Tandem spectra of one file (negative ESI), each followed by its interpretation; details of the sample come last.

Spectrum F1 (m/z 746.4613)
+++ (above 30% of base peak): 78.9578, 255.2332 [C16H31O2-], 267.1972 [C16H27O3-], 293.1768 [C17H25O4-], 311.1864 [C17H27O5-], 746.4602 [C38H69NO11P- precursor]
++ (10-30%): 152.9952 [C3H6O5P-], 196.0374 [C5H11NO5P-], 275.1671, 490.2218 [C22H37NO9P-]
Annotation: Best ion formula, uncertain: C38H69NO11P-. CE 27.5.

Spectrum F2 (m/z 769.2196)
+++ (above 30% of base peak): 243.0295 [C13H7O5-], 271.0247, 299.0197, 314.0431 [C16H10O7-•], 769.2196 [C34H41O20- precursor]
++ (10-30%): 255.0297, 300.0255, 315.0496
+ (below 10%): 151.0027, 199.0394 [C12H7O3-]
Annotation: Tentatively COc1cc(-c2oc3cc(O)cc(O)c3c(=O)c2OC2OC(COC3OC(C)C(O)C(O)C3O)C(OC3OC(C)C(O)C(O)C3O)C(O)C2O)ccc1O or a related isomer (C34H42O20, [M-H]-). Class: Flavonoids. CE 27.5.
Possible structures for C34H42O20 [M-H]- (probability): Typhaneoside, COc1cc(-c2oc3cc(O)cc(O)c3c(=O)c2OC2OC(COC3OC(C)C(O)C(O)C3O)C(O)C(O)C2OC2OC(C)C(O)C(O)C2O)ccc1O: 0.30; COc1cc(-c2oc3cc(O)cc(O)c3c(=O)c2OC2OC(COC3OC(C)C(O)C(O)C3OC3OC(C)C(O)C(O)C3O)C(O)C(O)C2O)ccc1O: 0.08; COc1cc(-c2c(OC3OC(COC4OC(C)C(O)C(O)C4O)C(O)C(O)C3OC3OC(C)C(O)C(O)C3O)oc3c(O)cc(O)cc3c2=O)ccc1O: 0.08; COc1cc(-c2oc3cc(O)cc(O)c3c(=O)c2OC2OC(COC3OC(C)C(O)C(O)C3O)C(OC3OC(C)C(O)C(O)C3O)C(O)C2O)ccc1O: 0.06; COc1cc(-c2oc3cc(O)cc(O)c3c(=O)c2OC2(C3OC(C)C(O)C(O)C3O)OC(COC3OC(C)C(O)C(O)C3O)C(O)C(O)C2O)ccc1O: 0.06; none of these: 0.42

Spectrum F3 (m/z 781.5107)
+++ (above 30% of base peak): 267.1965 [C16H27O3-]
+ (below 10%): 268.1994, 277.2174 [C18H29O2-]
Annotation: Best ion formula, uncertain: C43H73O12-. CE 27.5.

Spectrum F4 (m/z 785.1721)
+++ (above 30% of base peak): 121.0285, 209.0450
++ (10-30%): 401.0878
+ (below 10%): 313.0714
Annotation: Best ion formula, uncertain: C40H33O17-. CE 27.5.

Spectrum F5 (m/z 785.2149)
+++ (above 30% of base peak): 314.0429 [C16H10O7-•], 623.1615 [C28H31O16- (C6H10O5 lost)]
++ (10-30%): 270.0170, 271.0248, 299.0197, 313.0354 [C16H9O7-], 624.1642
+ (below 10%): 242.0216, 243.0293 [C13H7O5-], 315.0497
Annotation: Tentatively COc1cc(-c2oc3cc(OC4OC(COC5OC(C)C(O)C(O)C5O)C(O)C(O)C4O)cc(O)c3c(=O)c2OC2OC(CO)C(O)C(O)C2O)ccc1O or a related isomer (C34H42O21, [M-H]-). Class: Flavonoids. CE 27.5.

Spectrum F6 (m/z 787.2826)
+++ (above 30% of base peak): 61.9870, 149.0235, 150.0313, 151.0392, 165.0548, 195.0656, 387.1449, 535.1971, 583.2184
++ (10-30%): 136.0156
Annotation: Low-mass fragments fit 150.0313 C6H4N3O2-. CE 27.5.

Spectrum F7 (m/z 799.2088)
+++ (above 30% of base peak): 243.0295 [C13H7O5-], 271.0246, 299.0195, 314.0429 [C16H10O7-•], 799.2086 [C38H39O19- precursor]
++ (10-30%): 255.0296, 285.0405 [C15H9O6-], 300.0251, 313.0353 [C16H9O7-], 315.0502
Annotation: Tentatively COc1cc(C=CC(=O)OCC2OC(Oc3c(-c4ccc(O)c(OC)c4)oc4cc(O)cc(O)c4c3=O)C(OC3OC(C)C(O)C(O)C3O)C(O)C2O)ccc1O or a related isomer (C38H40O19, [M-H]-). Class: Flavonoids. CE 27.5.
Possible structures for C38H40O19 [M-H]- (probability): COc1cc(C=CC(=O)OCC2OC(Oc3c(-c4ccc(O)c(OC)c4)oc4cc(O)cc(O)c4c3=O)C(OC3OC(C)C(O)C(O)C3O)C(O)C2O)ccc1O: 0.10; COc1ccc(C=CC(=O)OCC2OC(Oc3c(-c4ccc(O)c(OC)c4)oc4cc(O)cc(O)c4c3=O)C(OC3OC(CO)C(O)C(O)C3O)C(O)C2O)cc1 (in silico): 0.03; COc1cc(C=CC(=O)OCC2OC(OC3C(Oc4c(-c5ccc(O)c(OC)c5)oc5cc(O)cc(O)c5c4=O)OC(C)C(O)C3O)C(O)C(O)C2O)ccc1O (in silico): 0.03; none of these: 0.84

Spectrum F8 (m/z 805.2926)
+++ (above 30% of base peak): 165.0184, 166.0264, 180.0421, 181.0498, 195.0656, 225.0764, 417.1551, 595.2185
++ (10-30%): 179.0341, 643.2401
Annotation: Precursor loses C6H10O5 to 643.2401. Low-mass fragments fit 166.0264 C6H4N3O3-. CE 27.5.

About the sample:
Source given for the study: Opuntia dillenii
Mass spectrometer: Q Exactive
Title: Reference metabolome of Opuntia dillenii, several tissues, redundant spectra removed
